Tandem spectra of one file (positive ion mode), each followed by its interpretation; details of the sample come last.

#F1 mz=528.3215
• 382.2590; 999 = C21H36NO5+
• 383.2628; 294
• 70.0654; 281 = C4H8N+
• 528.3173; 272 = C27H46NO9+ precursor
• 86.0965; 254 = C5H12N+
• 75.0443; 245 = C3H7O2+
• 364.2481; 122 = C21H34NO4+
• 72.0810; 82 = C4H10N+
• 58.0656; 80 = C3H8N+
• 120.0810; 66 = C8H10N+
• 136.0775; 53
• 215.1427; 52 = C15H19O+
• 116.0721; 52
• 244.1941; 48
• 346.2448; 44
• 213.1270; 42 = C15H17O+
• 73.0293; 42 = C3H5O2+
• 110.0724; 42
• 187.1106; 39
• 365.2574; 37
• 57.0342; 34
• 85.0290; 33
Interpretation: C27H46NO9+; most likely C27H45NO9 as [M+H]+. No structure assigned. Estimated probability 0.85. Retention time: 2.3 min.

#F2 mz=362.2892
• 362.2901; 999 = C19H40NO5+ precursor
• 70.0654; 450
• 86.0965; 327
• 187.1443; 251
• 344.2796; 180 = C19H38NO4+ loss of H2O
• 120.0810; 148
• 72.0810; 146
• 217.1212; 115
• 84.0809; 97
• 215.1394; 95
• 188.0710; 92
• 110.0725; 85
• 136.0764; 78
• 74.0604; 68
• 123.0456; 67
• 116.0719; 65
• 345.2816; 65
• 129.1024; 64
• 149.0620; 61
• 57.0707; 58 = C4H9+
• 84.0452; 57
• 199.1112; 53
Interpretation: Tentative composition C19H40NO5+. The call may need more than this one scan. Estimated probability 0.61. Retention time: 1.9 min.

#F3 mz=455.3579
• 104.1071; 999 = C5H14NO+
• 95.0856; 209 = C7H11+
• 109.1012; 187 = C8H13+
• 415.2822; 178
• 191.1798; 160 = C14H23+
• 119.0857; 159 = C9H11+
• 107.0856; 157 = C8H11+
• 81.0701; 151 = C6H9+
• 121.1013; 136 = C9H13+
• 123.1171; 118 = C9H15+
• 135.1171; 114 = C10H15+
• 165.0912; 113 = C10H13O2+
• 133.1014; 111 = C10H13+
• 105.1103; 111
• 147.1173; 110 = C11H15+
• 184.0738; 109
• 86.0965; 101 = C5H12N+
• 161.1325; 98 = C12H17+
• 203.1799; 93 = C15H23+
• 93.0699; 91 = C7H9+
• 149.1345; 90
• 159.1171; 86 = C12H15+
Interpretation: Tentative composition C24H47N4O4+. Another ion of the same compound would help confirm this. Estimated probability 0.56. Retention time: 5.0 min.

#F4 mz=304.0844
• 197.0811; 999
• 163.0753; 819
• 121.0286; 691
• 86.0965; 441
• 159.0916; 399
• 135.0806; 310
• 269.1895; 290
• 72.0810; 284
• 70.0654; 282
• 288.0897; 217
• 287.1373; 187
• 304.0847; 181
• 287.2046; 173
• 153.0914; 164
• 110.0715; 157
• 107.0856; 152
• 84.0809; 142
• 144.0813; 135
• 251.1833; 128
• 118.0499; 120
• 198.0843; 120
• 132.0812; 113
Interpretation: Fragments with one fitting formula: 159.0916 C10H11N2+, 144.0813 C10H10N+, 132.0812 C9H10N+, 118.0499 C4H8NO3+, 107.0856 C8H11+, 86.0965 C5H12N+, 84.0809 C5H10N+, 72.0810 C4H10N+, 70.0654 C4H8N+. Retention time: 2.0 min.

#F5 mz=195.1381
• 135.0443; 999
• 81.0700; 926 = C6H9+
• 93.0698; 739 = C7H9+
• 67.0545; 578 = C5H7+
• 133.1014; 546 = C10H13+ loss of C2H6O2
• 135.1169; 493 = C10H15+ loss of C2H4O2
• 107.0857; 451 = C8H11+ loss of C4H8O2
• 95.0854; 426 = C7H11+
• 91.0542; 347 = C7H7+
• 149.1328; 344 = C11H17+ loss of CH2O2
• 79.0550; 324 = C6H7+
• 113.9651; 313
• 177.1300; 305
• 195.1410; 295
• 159.1191; 278
• 58.0659; 262
• 149.9632; 222
• 137.0614; 197
• 136.0494; 193
• 131.0867; 191 = C10H11+ loss of C2H8O2
• 121.1024; 190
• 69.0705; 190 = C5H9+
Interpretation: The ion is C12H19O2+. Estimated probability 1.00. Retention time: 3.9 min.

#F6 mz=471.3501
• 431.2242; 999
• 109.1012; 758 = C8H13+
• 95.0855; 701 = C7H11+
• 449.2356; 671
• 89.0597; 661
• 107.0856; 631 = C8H11+
• 187.1118; 593 = C13H15O+
• 133.1013; 535 = C10H13+
• 81.0699; 506 = C6H9+
• 175.1482; 489 = C13H19+
• 71.0858; 481 = C5H11+
• 121.1011; 480 = C9H13+
• 119.0857; 473 = C9H11+
• 135.1172; 449 = C10H15+
• 187.1482; 439 = C14H19+
• 57.0703; 430 = C4H9+
• 159.1170; 403 = C12H15+
• 471.3511; 391 = C30H47O4+ precursor
• 165.0916; 370 = C10H13O2+
• 177.1638; 365 = C13H21+
• 161.1326; 363 = C12H17+
• 69.0702; 359 = C5H9+
Interpretation: C30H47O4+; most likely C30H46O4 as [M+H]+. No structure assigned. This scan alone may not settle the call. Estimated probability 0.79. Retention time: 5.4 min.
Structure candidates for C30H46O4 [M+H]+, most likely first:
  C=C(C)C1CCC2(C(=O)O)CCC3(C)C(CCC4C5(C)CCC(=O)C(C)(C)C5C(O)CC43C)C12 (0.08)
  Gypsogenin, CC1(C)CCC2(C(=O)O)CCC3(C)C(=CCC4C5(C)CCC(O)C(C)(C=O)C5CCC43C)C2C1 (0.06)
  none of these (0.86)

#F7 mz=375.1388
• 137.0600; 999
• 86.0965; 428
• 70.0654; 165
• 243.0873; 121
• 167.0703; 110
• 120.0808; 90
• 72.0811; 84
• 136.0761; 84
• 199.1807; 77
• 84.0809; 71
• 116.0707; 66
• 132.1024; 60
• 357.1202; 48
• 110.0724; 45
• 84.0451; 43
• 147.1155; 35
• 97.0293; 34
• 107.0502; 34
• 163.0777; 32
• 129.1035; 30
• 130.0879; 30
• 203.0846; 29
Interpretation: Tentative formulas, best first: C15H23N2O9+ (88% of fragment height). Fragments with one fitting formula: 132.1024 C6H14NO2+, 120.0808 C8H10N+, 116.0707 C5H10NO2+, 86.0965 C5H12N+, 84.0809 C5H10N+, 72.0811 C4H10N+, 70.0654 C4H8N+. Retention time: 2.2 min.

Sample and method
Source: Mus musculus
Instrument: Q-Exactive
Preparation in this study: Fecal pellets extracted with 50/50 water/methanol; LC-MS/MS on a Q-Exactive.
This injection: medium: high-fat diet; treatment: intermittent hypoxia (IHH); material: feces; time: collection 10; genotype: LDLR knockout; dose: 8 weeks; extract: 50/50 water/methanol; latitude and longitude as deposited: 32.84 N, 117.26 W; cage: 1; setting: In chamber
Dataset: Mouse Fecal Metabolites
Tags: Mouse, Fecal, Feces
